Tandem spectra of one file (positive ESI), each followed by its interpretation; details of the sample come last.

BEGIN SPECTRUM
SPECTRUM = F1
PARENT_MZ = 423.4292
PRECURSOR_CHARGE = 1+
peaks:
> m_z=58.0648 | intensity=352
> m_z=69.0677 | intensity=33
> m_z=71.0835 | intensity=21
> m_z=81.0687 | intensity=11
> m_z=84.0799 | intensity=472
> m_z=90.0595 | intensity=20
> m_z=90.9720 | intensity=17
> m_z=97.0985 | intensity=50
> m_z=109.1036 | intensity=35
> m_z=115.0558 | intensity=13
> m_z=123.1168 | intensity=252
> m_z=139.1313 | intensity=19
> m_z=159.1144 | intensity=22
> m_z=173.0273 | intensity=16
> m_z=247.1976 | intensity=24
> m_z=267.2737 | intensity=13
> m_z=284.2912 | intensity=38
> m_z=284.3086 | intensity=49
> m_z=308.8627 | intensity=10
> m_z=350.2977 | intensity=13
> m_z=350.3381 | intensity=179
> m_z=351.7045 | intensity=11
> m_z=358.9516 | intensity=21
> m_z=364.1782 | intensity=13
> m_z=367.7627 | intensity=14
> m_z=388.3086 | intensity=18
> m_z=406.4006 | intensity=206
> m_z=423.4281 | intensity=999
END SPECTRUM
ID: Likely N-(2,2,6,6-tetramethylpiperidin-4-yl)octadecanamide, CCCCCCCCCCCCCCCCCC(=O)NC1CC(C)(C)NC(C)(C)C1 or a close isomer (C27H54N2O, [M+H]+). Class: Fatty Acyls. (p = 0.74). Observed at 1004 s.
Annotated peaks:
58.0648: C3H8N+
84.0799: C5H10N+
123.1168: C9H15+
350.3381: C23H44NO+ (C4H11N lost)
406.4006: C27H52NO+ (NH3 lost)
423.4281: precursor
Candidates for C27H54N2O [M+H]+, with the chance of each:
N-(2,2,6,6-tetramethylpiperidin-4-yl)octadecanamide, CCCCCCCCCCCCCCCCCC(=O)NC1CC(C)(C)NC(C)(C)C1: 74%
none of these: 26%

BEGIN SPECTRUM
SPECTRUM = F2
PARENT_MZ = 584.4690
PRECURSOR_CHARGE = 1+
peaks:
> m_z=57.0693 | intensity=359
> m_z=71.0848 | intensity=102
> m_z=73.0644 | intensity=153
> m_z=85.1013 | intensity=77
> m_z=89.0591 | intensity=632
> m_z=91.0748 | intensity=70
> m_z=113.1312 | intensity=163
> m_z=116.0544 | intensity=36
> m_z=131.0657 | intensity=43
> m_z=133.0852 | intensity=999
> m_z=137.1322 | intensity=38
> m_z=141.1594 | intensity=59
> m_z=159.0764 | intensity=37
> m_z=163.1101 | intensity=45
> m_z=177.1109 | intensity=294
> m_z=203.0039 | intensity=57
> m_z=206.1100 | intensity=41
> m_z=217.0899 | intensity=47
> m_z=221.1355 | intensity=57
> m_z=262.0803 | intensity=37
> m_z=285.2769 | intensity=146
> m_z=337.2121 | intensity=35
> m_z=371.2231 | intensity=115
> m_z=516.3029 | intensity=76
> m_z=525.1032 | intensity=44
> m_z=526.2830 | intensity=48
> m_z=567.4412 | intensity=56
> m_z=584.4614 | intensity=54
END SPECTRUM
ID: [M+NH4]+ of C30H62O9; a weak lead is CCCCCCCCCCCCCCOCCOCCOCCOCCOCCOCCOCCOCCO or something close to it. Class: Organooxygen compounds. (p = 0.66). Observed at 1004 s.
Annotated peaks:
57.0693: C4H9+
71.0848: C5H11+
73.0644: C4H9O+
85.1013: C6H13+
89.0591: C4H9O2+
91.0748: C4H11O2+
113.1312: C8H17+
133.0852: C6H13O3+
163.1101: C11H15O+
177.1109: C8H17O4+
285.2769: C18H37O2+
567.4412: C30H63O9+ (NH3 lost)
Candidates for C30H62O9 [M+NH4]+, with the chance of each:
CCCCCCCCCCCCCCOCCOCCOCCOCCOCCOCCOCCOCCO: 66%
none of these: 34%

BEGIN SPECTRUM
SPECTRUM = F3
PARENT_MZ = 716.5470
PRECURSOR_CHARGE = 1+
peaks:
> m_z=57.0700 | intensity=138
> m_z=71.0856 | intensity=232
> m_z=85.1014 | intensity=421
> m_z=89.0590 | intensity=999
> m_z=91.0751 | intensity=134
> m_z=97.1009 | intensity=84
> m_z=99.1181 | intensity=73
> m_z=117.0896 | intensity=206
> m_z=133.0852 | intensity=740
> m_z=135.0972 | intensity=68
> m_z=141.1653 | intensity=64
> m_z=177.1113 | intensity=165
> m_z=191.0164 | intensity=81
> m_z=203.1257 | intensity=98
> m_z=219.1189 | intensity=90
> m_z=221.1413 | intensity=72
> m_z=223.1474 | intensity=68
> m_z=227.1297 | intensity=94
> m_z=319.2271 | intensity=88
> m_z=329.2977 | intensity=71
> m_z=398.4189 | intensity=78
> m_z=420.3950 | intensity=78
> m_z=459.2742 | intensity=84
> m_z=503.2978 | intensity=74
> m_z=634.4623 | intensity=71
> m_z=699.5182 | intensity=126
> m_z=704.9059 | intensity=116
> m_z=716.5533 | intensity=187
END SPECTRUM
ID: Likely formula C36H74O12 ([M+NH4]+, ion C36H78NO12+). (p = 0.75). Observed at 1004 s.
Annotated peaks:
57.0700: C4H9+
71.0856: C5H11+
85.1014: C6H13+
89.0590: C4H9O2+
91.0751: C4H11O2+
97.1009: C7H13+
117.0896: C6H13O2+
133.0852: C6H13O3+
177.1113: C8H17O4+
203.1257: C10H19O4+
223.1474: C17H19+
699.5182: C36H75O12+ (NH3 lost)
716.5533: precursor
Candidates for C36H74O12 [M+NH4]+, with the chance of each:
CCCCCCCCCCCCCCOCCOCCOCCOCCOCCOCCOCCOCCOCCOCCOCCO: 38%
CCCCCCCCCCCCOCC(CC)OCCOCCOCCOCCOCCOCCOCCOCCOCCOCCO: 7%
none of these: 55%

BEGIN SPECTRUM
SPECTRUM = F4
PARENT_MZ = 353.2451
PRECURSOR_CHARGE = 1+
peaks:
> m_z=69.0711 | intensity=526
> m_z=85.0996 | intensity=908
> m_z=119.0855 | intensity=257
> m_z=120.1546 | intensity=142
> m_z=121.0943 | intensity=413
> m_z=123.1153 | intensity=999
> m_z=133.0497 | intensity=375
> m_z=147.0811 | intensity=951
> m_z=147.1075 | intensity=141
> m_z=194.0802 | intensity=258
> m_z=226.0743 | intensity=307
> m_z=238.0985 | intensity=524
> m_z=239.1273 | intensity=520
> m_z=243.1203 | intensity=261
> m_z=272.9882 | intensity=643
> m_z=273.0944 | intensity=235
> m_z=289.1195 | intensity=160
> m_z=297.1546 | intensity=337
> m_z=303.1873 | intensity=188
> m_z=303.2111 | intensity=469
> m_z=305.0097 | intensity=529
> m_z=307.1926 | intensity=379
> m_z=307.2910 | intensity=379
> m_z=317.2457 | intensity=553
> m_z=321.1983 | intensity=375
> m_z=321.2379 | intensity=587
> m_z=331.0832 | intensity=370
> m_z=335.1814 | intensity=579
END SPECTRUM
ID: Best ion formula, uncertain: C22H34NaO2+. This ion alone may not settle the call. Observed at 1006 s.

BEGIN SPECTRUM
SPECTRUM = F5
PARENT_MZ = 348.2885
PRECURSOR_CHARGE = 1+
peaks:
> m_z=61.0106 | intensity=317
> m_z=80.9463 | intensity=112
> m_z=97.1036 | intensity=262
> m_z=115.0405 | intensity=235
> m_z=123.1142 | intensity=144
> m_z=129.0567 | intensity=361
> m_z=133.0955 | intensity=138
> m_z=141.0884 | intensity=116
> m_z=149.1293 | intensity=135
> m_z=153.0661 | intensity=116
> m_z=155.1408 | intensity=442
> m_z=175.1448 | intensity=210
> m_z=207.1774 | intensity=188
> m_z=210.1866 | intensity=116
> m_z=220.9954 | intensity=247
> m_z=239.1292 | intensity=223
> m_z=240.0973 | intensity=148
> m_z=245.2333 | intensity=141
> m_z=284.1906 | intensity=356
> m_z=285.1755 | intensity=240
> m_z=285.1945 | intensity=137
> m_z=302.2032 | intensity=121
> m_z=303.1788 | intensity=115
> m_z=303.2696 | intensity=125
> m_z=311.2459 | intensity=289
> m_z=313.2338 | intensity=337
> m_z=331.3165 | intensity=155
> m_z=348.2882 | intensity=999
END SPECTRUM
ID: Best ion formula, uncertain: C22H38NO2+. Much of the strong signal is not assigned to this ion. Observed at 1006 s.

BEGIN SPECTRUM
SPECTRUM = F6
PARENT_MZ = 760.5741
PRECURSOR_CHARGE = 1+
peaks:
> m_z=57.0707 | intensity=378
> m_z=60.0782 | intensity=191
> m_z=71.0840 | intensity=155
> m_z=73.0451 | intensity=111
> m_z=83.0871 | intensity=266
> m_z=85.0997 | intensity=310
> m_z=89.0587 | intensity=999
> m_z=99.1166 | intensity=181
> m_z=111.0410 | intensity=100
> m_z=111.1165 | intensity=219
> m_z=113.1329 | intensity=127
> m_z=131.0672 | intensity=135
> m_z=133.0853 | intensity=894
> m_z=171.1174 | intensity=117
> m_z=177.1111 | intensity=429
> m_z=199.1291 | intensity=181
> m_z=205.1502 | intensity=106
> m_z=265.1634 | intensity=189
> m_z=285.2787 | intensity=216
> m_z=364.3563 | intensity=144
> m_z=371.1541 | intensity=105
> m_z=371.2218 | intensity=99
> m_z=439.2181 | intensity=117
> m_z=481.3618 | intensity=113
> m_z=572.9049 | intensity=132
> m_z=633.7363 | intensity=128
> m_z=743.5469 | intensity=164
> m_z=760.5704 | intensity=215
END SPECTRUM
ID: [M+NH4]+ of C38H78O13; a weak lead is CCCCCCCCCCCCCCOCCOCCOCCOCCOCCOCCOCCOCCOCCOCCOCCOCCO or something close to it. (p = 0.51). Observed at 1007 s.
Annotated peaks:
89.0587: C4H9O2+
99.1166: C7H15+
111.1165: C8H15+
113.1329: C8H17+
133.0853: C6H13O3+
177.1111: C8H17O4+
265.1634: C12H25O6+
285.2787: C18H37O2+
364.3563: C24H46NO+
371.1541: C14H27O11+
743.5469: C38H79O13+ (NH3 lost)
760.5704: precursor
Candidates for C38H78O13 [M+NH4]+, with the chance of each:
CCCCCCCCCCCCCCOCCOCCOCCOCCOCCOCCOCCOCCOCCOCCOCCOCCO: 38%
CCCCCCCCCCCCCCCCOCCOCCOCCOCCOCC(O)COCC(O)COCCOCCOCCOCCO: 9%
CCCCCCCCOCCOCCOCCOCCOCCOCCOCCOCCOCCOCCOCCOCCOCCCCCC: 4%
none of these: 49%

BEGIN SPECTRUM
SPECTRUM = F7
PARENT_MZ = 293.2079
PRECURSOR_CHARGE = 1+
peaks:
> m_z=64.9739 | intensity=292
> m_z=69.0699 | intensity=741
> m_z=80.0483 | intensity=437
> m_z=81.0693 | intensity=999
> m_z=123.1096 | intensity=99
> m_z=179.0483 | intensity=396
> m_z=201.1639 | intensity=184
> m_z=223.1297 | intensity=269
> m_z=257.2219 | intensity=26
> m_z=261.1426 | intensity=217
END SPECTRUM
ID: Unknown. Observed at 1008 s.

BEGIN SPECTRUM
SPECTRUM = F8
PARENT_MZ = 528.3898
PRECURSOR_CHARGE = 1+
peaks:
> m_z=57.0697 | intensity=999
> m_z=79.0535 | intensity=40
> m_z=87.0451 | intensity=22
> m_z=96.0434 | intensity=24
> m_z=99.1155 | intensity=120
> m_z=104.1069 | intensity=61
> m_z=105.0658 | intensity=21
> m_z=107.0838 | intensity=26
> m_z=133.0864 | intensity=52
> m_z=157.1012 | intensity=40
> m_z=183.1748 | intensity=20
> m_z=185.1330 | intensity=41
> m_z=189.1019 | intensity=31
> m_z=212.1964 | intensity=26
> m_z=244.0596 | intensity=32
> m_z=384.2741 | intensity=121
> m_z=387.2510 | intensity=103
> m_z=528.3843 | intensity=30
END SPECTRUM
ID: No confident match or formula. Observed at 1009 s.

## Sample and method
Species: Mus musculus
Acquired on: 6545 Q-TOF LC/MS
Sample metadata: treatment: ARDS, engineered EVs (IL10); health: ARDS; material: bronchoalveolar lavage fluid; latitude and longitude as deposited: 40.00 N, 83.02 W; extract: chloroform-methanol-water (1:3:1)
Data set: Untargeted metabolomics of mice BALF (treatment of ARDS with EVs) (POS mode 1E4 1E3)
Tags: BALF, Mouse, ARDS, lung inflammation, Extracellular vesicles
MassIVE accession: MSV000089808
